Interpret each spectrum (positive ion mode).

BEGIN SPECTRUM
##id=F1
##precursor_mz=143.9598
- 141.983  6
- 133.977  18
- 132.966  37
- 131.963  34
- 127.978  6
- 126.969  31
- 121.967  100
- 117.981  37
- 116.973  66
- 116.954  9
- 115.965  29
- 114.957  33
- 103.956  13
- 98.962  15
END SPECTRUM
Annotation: Likely inorganic or metal-containing ion. Retention time: 13.3 min.

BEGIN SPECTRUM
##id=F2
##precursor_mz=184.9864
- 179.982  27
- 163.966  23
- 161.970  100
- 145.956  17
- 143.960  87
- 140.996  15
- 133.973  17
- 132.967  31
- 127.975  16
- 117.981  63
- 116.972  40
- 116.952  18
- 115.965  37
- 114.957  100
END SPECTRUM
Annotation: Likely inorganic or metal-containing ion. Retention time: 13.3 min.

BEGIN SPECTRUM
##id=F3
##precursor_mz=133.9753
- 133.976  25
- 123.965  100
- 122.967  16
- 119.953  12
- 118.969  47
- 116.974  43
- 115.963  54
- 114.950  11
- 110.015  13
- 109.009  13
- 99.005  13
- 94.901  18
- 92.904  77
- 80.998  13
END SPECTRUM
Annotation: Likely inorganic or metal-containing ion. Retention time: 13.3 min.

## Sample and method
Source: Mus musculus
Acquired on: maXis 4G
Preparation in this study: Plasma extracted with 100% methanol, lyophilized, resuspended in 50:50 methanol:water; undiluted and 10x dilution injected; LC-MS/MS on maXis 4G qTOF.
Run details: material: peripheral blood plasma; setting: germ-free; dose: undiluted; extract: methanol
Title: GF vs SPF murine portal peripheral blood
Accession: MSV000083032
